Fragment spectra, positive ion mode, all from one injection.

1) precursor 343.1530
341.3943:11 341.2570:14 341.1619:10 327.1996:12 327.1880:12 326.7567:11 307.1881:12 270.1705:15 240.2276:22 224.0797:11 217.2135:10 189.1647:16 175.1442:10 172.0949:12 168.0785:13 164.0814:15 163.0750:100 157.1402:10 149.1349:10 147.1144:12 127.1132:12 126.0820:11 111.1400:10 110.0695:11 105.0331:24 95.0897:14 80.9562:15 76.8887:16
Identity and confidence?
Composition C20H23O5+; not identified further. A better scan would help confirm this. Much of the strong signal is not assigned to this ion. It comes off at 488 s.

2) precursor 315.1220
313.3634:6 313.3201:14 313.2381:6 313.1266:12 297.1796:6 294.1302:14 281.2091:14 279.1923:10 274.1886:15 272.2727:9 259.1194:10 254.0938:10 253.1218:10[C17H17O2+ (CH2O3 lost)] 251.0321:4 236.1486:9 219.2077:8 181.1225:13 181.0851:14[C10H13O3+] 173.1319:14 151.0714:6 151.0421:3 150.0600:13 149.0600:100[C9H9O2+] 105.0326:27[C7H5O+] 102.0687:1 91.0561:8 86.1090:16
Best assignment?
[M+H]+ of C18H18O5; best candidate, uncertain: Diethylene glycol dibenzoate, O=C(OCCOCCOC(=O)c1ccccc1)c1ccccc1. It comes off at 491 s.
Ranked candidates for C18H18O5 [M+H]+: Diethylene glycol dibenzoate, O=C(OCCOCCOC(=O)c1ccccc1)c1ccccc1 0.54 | other 0.46

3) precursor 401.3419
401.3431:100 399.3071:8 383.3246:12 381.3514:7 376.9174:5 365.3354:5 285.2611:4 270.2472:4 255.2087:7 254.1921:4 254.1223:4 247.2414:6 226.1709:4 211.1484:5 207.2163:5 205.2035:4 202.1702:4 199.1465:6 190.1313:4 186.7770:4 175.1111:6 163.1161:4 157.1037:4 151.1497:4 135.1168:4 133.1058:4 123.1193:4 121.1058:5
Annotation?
Tentative composition C27H45O2+. It comes off at 496 s.

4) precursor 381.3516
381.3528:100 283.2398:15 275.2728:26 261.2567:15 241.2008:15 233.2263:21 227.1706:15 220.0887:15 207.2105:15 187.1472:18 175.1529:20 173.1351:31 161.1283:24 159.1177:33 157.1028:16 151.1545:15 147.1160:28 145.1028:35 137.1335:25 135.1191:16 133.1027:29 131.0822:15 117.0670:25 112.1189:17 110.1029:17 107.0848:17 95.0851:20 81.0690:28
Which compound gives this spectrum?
Tentative composition C28H45+. It comes off at 499 s.

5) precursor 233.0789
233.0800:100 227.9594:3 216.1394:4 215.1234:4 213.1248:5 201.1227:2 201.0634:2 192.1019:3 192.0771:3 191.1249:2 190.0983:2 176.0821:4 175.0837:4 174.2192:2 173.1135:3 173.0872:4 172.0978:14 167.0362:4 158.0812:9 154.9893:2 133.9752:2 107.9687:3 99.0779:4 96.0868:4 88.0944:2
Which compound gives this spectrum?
Tentative composition C11H14NaO4+. It comes off at 500 s.

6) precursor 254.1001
254.0995:94[C10H17NNaO5+ (precursor)] 239.1398:10 236.2035:9 236.1088:5 235.1200:9 235.0865:7 229.7730:3 219.1192:7 212.1275:8 211.1787:8 199.0949:5 194.0745:5 186.2040:2 186.1443:12 186.1118:9 174.1071:9 173.7943:4 173.0926:7 173.0037:6 172.8991:4 172.0963:100[C8H14NO3+ (C2H3NaO2 lost)] 172.0583:4[C5H11NNaO4+ (C5H6O lost)] 170.0846:11 167.8852:9 163.0746:8 135.1167:9 87.0448:18[C4H7O2+] 85.9743:6
What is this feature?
Tentative composition C10H17NNaO5+. Class: Carboxylic acids and derivatives. It comes off at 501 s.
Ranked candidates for C10H17NO5 [M+Na]+: 2-[acetyl(2-acetyloxyethyl)amino]ethyl acetate, CC(=O)OCCN(CCOC(C)=O)C(C)=O 0.38 | other 0.62

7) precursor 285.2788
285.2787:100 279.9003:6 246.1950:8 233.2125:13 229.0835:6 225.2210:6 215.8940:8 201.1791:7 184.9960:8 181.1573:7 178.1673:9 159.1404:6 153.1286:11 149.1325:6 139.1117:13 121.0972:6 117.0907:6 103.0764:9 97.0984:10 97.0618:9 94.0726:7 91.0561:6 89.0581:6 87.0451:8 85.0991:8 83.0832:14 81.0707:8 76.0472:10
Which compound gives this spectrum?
Tentative composition C18H37O2+. It comes off at 503 s.

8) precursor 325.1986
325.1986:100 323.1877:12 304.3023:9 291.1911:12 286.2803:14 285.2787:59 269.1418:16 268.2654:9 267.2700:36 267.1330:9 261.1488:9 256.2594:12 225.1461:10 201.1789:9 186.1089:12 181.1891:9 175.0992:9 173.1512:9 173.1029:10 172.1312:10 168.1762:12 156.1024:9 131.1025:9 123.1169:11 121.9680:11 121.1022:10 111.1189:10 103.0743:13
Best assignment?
Fragments with one fitting formula: 168.1762 C11H22N+, 123.1169 C9H15+, 121.1022 C9H13+. Formula: undetermined. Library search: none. It comes off at 506 s.

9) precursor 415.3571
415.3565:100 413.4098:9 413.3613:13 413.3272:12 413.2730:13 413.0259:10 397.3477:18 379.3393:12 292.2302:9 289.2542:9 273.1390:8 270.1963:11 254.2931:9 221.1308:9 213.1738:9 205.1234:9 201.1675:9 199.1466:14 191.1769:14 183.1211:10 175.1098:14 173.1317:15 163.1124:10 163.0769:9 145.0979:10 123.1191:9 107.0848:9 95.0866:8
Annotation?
Tentative composition C28H47O2+. It comes off at 509 s.

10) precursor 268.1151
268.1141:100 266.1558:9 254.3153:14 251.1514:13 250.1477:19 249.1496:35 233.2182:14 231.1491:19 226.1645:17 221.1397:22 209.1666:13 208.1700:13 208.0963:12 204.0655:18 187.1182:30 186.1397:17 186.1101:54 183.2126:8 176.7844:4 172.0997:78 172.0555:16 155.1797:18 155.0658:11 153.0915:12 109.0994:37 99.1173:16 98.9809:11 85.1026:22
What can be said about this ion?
Fragments with one fitting formula: 99.1173 C7H15+, 85.1026 C6H13+. Formula: undetermined. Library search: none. It comes off at 509 s.

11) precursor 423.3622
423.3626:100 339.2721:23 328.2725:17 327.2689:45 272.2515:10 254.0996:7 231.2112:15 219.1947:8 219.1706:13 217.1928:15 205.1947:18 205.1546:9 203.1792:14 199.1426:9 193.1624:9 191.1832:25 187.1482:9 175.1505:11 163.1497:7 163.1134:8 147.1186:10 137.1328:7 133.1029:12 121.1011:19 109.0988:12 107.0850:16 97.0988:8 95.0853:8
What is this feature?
Ion C30H47O+, likely [M+H]+ of C30H46O; structure open. It comes off at 513 s.

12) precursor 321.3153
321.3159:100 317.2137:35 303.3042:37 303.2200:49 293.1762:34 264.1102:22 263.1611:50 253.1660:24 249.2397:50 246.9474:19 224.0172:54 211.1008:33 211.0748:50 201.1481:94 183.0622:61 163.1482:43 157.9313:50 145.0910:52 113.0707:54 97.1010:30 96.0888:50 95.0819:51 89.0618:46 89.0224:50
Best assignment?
Tentative composition C22H41O+. This ion alone may not settle the call. Much of the strong signal is not assigned to this ion. It comes off at 513 s.

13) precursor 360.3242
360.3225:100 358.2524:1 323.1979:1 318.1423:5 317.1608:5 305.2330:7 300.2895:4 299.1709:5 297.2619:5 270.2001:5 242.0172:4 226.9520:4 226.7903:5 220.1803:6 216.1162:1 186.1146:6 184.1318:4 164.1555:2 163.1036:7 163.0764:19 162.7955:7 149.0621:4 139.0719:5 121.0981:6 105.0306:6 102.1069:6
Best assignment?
Tentative composition C22H43NNaO+. This ion alone may not settle the call. It comes off at 515 s.

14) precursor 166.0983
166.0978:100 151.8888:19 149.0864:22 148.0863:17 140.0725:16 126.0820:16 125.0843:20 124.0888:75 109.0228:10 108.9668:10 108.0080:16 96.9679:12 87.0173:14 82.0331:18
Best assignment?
Tentative composition C8H12N3O+. A better scan would help confirm this. It comes off at 516 s.

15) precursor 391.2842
389.3234:16 389.2569:10 375.2090:7 350.3744:7 335.1622:9 307.1518:10 280.1520:9 279.1658:14 245.1852:7 227.0356:7 226.1528:9 220.8739:6 215.1788:9[C16H23+] 214.0981:9 199.1341:8[C11H19O3+] 181.0796:7 173.0742:8 168.0423:12 167.0355:13[C8H7O4+] 155.1254:8 150.0260:9 149.1324:7[C11H17+] 149.0245:100[C8H5O3+] 131.0798:10 121.0279:11[C7H5O2+] 113.1313:28[C8H17+] 105.0692:7[C8H9+] 86.0241:9
Annotation?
Ion C24H39O4+, likely [M+H]+ of C24H38O4; structure open. Class: Benzene and substituted derivatives. It comes off at 517 s.
Ranked candidates for C24H38O4 [M+H]+: 2-hexadecoxycarbonylbenzoic acid, CCCCCCCCCCCCCCCCOC(=O)c1ccccc1C(=O)O 0.07 | Dioctyl Phthalate, CCCCCCCCOC(=O)c1ccccc1C(=O)OCCCCCCCC 0.07 | 1-O-heptyl 2-O-nonyl benzene-1,2-dicarboxylate, CCCCCCCCCOC(=O)c1ccccc1C(=O)OCCCCCCC 0.04 | Di-n-2-propylpentylphthalate, CCCC(CCC)COC(=O)c1ccccc1C(=O)OCC(CCC)CCC 0.03 | other 0.79

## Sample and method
Species: Homo sapiens
MS platform: maXis (Bruker Daltonics maXis series)
Preparation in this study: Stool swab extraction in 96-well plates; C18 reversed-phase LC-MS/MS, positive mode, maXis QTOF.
Material: human stool
Data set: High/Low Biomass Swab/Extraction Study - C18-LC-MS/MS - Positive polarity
